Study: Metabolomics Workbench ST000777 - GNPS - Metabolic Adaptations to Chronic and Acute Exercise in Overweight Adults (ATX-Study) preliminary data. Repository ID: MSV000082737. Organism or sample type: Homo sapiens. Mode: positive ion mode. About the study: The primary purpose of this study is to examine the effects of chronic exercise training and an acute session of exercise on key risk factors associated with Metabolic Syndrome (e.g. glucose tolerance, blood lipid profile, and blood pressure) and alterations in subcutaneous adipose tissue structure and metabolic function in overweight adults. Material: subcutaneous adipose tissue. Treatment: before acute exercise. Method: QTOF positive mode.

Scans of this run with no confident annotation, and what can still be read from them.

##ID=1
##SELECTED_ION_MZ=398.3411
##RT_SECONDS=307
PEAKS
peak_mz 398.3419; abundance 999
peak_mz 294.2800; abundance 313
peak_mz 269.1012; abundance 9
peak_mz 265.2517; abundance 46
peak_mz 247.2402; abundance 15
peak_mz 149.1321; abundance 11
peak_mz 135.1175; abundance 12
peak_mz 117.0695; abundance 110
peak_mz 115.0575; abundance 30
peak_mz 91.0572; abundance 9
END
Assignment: C27H44NO+; most likely C27H43NO as [M+H]+. No structure assigned.
Structure candidates for C27H43NO [M+H]+, most likely first: N-[(4-ethenylphenyl)methyl]octadec-9-enamide, C=Cc1ccc(CNC(=O)CCCCCCCC=CCCCCCCCC)cc1: 13% | CCCCCCCCC=CCCCCCCCC(=O)NCC=Cc1ccccc1 (in silico): 3% | something else: 84%
Annotated peaks: 117.0695 = C9H9+ | 265.2517 = C18H33O+ | 294.2800 = C19H36NO+ | 398.3419 = C27H44NO+ (precursor)

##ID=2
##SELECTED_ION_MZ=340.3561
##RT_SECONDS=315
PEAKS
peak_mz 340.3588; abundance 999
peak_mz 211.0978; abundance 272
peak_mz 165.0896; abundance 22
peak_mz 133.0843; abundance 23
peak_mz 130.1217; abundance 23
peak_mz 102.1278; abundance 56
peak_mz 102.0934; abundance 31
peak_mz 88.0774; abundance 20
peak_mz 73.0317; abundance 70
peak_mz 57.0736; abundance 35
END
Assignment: Tentative composition C22H46NO+. This spectrum alone may not be enough to confirm it.

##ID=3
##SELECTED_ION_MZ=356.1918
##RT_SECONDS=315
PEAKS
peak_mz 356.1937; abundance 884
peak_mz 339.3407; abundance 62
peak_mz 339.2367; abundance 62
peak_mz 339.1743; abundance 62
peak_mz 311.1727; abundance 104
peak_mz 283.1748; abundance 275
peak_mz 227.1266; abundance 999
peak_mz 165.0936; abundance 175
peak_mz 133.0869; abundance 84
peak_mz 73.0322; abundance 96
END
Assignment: Neutral losses: CH3NO to 311.1727. By mass alone: 133.0869 C6H13O3+.

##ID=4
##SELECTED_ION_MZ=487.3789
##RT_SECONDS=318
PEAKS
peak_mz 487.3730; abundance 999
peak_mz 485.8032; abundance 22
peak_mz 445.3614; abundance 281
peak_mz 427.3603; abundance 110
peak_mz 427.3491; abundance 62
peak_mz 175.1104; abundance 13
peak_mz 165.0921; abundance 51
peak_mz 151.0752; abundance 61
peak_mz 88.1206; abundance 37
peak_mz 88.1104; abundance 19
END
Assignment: Neutral losses: C2H4O2 to 427.3603. By mass alone: 165.0921 C10H13O2+.

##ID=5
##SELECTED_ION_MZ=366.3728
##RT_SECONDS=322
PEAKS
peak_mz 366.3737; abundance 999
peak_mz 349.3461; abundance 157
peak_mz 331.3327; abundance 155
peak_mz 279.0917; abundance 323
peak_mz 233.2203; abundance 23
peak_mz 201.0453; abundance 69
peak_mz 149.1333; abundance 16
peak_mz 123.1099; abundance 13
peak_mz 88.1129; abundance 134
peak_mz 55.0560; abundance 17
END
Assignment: Neutral losses: NH3 to 349.3461. By mass alone: 88.1129 C5H14N+.

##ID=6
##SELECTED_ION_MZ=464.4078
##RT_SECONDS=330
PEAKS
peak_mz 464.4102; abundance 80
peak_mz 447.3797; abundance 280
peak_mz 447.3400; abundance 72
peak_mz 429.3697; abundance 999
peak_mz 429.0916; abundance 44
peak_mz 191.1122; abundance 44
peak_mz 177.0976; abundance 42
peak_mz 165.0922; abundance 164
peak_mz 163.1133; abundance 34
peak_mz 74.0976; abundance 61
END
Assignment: Tentative composition C29H54NO3+. This spectrum alone may not be enough to confirm it.

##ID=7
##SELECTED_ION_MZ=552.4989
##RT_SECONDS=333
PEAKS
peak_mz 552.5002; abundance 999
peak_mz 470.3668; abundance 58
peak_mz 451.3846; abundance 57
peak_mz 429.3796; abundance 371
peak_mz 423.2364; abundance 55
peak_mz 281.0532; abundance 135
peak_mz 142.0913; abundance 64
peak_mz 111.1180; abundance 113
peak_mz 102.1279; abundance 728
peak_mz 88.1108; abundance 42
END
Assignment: By mass alone: 102.1279 C6H16N+. Candidate ion formulas, none certain: C34H66NO4+ 0.37.

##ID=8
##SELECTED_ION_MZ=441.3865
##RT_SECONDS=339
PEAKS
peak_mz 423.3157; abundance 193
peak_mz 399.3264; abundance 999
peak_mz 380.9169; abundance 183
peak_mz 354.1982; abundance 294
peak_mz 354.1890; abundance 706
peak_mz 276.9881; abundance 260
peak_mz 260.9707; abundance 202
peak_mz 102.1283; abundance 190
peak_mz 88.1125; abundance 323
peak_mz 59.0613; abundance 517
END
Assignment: By mass alone: 102.1283 C6H16N+, 88.1125 C5H14N+, 59.0613 C2H7N2+.

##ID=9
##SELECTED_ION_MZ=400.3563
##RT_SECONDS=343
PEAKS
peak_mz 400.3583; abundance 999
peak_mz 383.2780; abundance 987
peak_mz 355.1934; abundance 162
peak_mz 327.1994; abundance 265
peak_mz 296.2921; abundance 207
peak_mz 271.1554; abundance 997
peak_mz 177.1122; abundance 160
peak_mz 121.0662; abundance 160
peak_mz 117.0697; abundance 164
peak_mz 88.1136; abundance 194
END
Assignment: By mass alone: 117.0697 C9H9+.

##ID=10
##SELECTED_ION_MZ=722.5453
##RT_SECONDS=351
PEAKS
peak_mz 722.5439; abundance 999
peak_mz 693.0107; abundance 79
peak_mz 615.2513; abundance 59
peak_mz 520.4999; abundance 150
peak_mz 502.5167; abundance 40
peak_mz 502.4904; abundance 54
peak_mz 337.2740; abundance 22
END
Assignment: Tentative composition C40H78NNaO6P+. Another ion of the same compound would help confirm this.
Annotated peaks: 337.2740 = C21H37O3+ | 722.5439 = C40H78NNaO6P+ (precursor)

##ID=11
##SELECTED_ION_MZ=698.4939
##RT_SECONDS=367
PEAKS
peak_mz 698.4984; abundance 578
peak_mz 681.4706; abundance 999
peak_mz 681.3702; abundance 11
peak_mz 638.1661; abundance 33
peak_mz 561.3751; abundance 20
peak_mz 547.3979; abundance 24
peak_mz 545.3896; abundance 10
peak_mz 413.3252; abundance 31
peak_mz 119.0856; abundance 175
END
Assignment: Tentative composition C42H68NO7+.
Structure candidates for C42H64O7 [M+NH4]+, most likely first: CCCCCCCCCCCCCCCCCC(=O)OCC(O)C1OC(c2ccc(C)c(C)c2)OC2COC(c3ccc(C)c(C)c3)OC21: 14% | something else: 86%
Annotated peaks: 119.0856 = C9H11+ | 681.4706 = C42H65O7+ (NH3 lost) | 698.4984 = C42H68NO7+ (precursor)

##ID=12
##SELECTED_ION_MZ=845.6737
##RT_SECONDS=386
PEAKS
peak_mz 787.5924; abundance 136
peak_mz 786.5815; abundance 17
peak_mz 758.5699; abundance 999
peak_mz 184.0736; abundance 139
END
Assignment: Tentative composition C47H94N2O8P+.
Annotated peaks: 184.0736 = C5H15NO4P+ | 758.5699 = C42H81NO8P+ (C5H13N lost) | 787.5924 = C43H84N2O8P+ (C4H10 lost)

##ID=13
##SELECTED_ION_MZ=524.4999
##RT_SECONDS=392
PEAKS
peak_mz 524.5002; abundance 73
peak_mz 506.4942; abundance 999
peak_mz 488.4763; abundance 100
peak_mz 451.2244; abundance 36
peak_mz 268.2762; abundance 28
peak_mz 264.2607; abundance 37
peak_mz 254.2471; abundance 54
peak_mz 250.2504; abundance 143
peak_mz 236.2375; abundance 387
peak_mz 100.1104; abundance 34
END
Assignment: A weak lead: Cer 33:1;O2, C33H65NO3, [M+H]+.
Annotated peaks: 236.2375 = C16H30N+ | 254.2471 = C16H32NO+ | 506.4942 = C33H64NO2+ (H2O lost) | 524.5002 = C33H66NO3+ (precursor)

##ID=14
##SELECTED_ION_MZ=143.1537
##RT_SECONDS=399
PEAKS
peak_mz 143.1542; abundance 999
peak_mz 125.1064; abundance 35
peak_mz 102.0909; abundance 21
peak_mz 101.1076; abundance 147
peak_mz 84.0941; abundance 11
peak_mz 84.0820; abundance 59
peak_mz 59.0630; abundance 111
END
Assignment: C8H19N2+; most likely C8H18N2 as [M+H]+. No structure assigned.

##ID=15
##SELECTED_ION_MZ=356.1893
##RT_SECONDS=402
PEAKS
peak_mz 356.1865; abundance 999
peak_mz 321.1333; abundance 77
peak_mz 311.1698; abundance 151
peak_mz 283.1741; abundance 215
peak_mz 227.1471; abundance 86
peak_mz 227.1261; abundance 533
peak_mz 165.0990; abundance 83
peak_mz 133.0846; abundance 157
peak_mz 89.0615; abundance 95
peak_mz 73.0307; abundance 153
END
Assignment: Neutral losses: CH3NO to 311.1698, C5H7NO3 to 227.1471.
